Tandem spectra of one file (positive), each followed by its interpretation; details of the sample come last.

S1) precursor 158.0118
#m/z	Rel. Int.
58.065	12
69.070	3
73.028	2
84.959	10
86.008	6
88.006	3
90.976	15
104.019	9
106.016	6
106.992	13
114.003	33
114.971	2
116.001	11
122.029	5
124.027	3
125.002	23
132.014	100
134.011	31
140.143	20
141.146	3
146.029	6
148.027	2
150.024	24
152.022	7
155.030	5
Precursor loses C2H2O to 116.001. It comes off at 374 s.

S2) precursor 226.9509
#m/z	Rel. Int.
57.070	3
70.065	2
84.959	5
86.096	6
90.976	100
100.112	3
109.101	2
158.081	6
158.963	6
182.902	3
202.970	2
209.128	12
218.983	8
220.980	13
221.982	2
Unknown. It comes off at 372 s.

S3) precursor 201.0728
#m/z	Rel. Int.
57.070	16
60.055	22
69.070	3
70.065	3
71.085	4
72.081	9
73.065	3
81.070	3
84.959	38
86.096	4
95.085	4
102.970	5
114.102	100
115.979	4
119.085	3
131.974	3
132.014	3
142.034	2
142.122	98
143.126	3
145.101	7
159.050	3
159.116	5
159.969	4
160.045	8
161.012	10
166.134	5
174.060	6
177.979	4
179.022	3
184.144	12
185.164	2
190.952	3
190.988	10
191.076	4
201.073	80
Precursor loses C2H8NO4P to 60.055. By mass alone: 57.070 C4H9+. It comes off at 372 s.

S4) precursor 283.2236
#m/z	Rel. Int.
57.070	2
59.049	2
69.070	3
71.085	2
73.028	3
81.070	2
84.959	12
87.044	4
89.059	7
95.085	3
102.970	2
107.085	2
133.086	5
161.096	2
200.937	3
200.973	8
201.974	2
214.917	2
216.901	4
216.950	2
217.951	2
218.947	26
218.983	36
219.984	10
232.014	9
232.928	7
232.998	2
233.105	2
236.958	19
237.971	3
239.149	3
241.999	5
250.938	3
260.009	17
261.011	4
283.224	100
By mass alone: 133.086 C6H13O3+, 89.059 C4H9O2+, 81.070 C6H9+, 73.028 C3H5O2+, 71.085 C5H11+, 69.070 C5H9+, 59.049 C3H7O+, 57.070 C4H9+. It comes off at 373 s.

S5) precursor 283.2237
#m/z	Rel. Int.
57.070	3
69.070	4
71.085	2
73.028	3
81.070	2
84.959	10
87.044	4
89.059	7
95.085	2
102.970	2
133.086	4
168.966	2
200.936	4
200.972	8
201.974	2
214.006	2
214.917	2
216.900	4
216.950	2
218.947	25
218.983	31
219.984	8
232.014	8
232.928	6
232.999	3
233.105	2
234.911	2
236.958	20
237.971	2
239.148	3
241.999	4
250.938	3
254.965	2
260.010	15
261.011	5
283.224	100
By mass alone: 133.086 C6H13O3+, 89.059 C4H9O2+, 81.070 C6H9+, 73.028 C3H5O2+, 71.085 C5H11+, 69.070 C5H9+, 57.070 C4H9+. It comes off at 372 s.

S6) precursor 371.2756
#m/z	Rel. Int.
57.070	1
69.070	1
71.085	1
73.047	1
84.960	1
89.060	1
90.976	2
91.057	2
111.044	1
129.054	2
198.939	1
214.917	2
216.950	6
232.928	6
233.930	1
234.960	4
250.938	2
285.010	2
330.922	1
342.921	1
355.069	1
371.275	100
By mass alone: 129.054 C6H9O3+, 111.044 C6H7O2+, 89.060 C4H9O2+, 71.085 C5H11+, 69.070 C5H9+, 57.070 C4H9+. It comes off at 373 s.

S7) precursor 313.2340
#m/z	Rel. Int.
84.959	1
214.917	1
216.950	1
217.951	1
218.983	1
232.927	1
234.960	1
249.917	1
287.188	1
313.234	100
Composition C16H34NaO4+; not identified further. Another ion of the same compound would help confirm this. It comes off at 373 s.

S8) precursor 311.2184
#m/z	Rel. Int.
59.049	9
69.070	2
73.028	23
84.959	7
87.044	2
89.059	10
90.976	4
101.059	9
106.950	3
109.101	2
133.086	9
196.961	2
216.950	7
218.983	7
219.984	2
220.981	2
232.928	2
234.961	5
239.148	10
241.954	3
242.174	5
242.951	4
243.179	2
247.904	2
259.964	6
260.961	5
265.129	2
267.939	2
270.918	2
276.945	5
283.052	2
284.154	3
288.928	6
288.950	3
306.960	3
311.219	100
By mass alone: 133.086 C6H13O3+, 109.101 C8H13+, 101.059 C5H9O2+, 89.059 C4H9O2+, 87.044 C4H7O2+, 73.028 C3H5O2+, 69.070 C5H9+, 59.049 C3H7O+. It comes off at 374 s.

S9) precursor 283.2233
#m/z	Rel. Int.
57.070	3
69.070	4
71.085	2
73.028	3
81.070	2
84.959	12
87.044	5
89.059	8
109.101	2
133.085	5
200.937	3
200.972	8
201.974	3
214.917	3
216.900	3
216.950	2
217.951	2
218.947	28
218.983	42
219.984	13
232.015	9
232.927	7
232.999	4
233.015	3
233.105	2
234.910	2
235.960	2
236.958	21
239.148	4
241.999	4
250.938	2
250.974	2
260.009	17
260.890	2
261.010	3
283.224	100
By mass alone: 133.085 C6H13O3+, 89.059 C4H9O2+, 81.070 C6H9+, 73.028 C3H5O2+, 69.070 C5H9+, 57.070 C4H9+. It comes off at 375 s.

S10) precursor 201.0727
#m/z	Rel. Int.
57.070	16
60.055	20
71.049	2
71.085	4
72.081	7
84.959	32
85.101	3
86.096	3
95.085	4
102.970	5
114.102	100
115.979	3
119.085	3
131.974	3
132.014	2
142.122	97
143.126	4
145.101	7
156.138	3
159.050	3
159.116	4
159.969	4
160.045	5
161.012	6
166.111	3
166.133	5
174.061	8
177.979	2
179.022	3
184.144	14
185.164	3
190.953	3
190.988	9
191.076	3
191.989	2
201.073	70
By mass alone: 57.070 C4H9+. It comes off at 373 s.

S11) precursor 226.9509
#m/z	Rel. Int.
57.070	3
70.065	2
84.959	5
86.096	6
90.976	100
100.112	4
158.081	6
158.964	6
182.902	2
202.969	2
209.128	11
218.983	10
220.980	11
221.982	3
No confident match or formula. It comes off at 373 s.

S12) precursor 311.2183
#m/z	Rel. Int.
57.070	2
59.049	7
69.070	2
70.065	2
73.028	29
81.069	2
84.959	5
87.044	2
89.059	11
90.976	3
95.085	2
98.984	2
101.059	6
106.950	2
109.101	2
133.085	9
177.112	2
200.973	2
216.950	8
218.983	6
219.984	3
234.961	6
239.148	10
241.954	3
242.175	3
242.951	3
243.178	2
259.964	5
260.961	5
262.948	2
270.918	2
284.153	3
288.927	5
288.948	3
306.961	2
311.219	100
By mass alone: 133.085 C6H13O3+, 109.101 C8H13+, 101.059 C5H9O2+, 95.085 C7H11+, 89.059 C4H9O2+, 87.044 C4H7O2+, 81.069 C6H9+, 73.028 C3H5O2+, 70.065 C4H8N+, 69.070 C5H9+, 59.049 C3H7O+, 57.070 C4H9+. It comes off at 372 s.

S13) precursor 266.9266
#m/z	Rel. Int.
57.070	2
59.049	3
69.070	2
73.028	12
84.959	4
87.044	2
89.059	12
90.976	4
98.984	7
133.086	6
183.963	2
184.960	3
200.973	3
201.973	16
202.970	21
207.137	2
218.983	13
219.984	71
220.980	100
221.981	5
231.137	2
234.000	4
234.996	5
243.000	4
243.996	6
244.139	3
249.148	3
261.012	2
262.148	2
Unassigned. It comes off at 374 s.

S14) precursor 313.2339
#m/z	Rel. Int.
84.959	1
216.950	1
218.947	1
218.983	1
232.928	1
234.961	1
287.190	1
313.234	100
Composition C16H34NaO4+; not identified further. Another ion of the same compound would help confirm this. It comes off at 373 s.

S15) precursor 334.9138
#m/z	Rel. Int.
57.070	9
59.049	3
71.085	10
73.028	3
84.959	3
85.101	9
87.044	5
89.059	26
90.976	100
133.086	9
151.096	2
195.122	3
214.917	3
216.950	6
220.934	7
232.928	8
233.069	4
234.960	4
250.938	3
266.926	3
By mass alone: 133.086 C6H13O3+, 89.059 C4H9O2+, 87.044 C4H7O2+, 85.101 C6H13+, 71.085 C5H11+, 57.070 C4H9+. It comes off at 374 s.

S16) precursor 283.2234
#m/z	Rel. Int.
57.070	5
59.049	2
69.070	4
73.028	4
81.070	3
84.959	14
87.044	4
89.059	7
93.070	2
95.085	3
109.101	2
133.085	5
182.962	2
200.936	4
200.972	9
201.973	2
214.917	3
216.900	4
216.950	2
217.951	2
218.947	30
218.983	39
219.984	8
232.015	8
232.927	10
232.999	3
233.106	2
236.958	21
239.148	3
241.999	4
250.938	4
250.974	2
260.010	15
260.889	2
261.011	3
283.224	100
By mass alone: 133.085 C6H13O3+, 89.059 C4H9O2+, 81.070 C6H9+, 73.028 C3H5O2+, 69.070 C5H9+, 57.070 C4H9+. It comes off at 374 s.

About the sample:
Organism: Archangium primigenium
Instrument: Orbitrap Fusion
Method: Orbitrap Fusion
Project: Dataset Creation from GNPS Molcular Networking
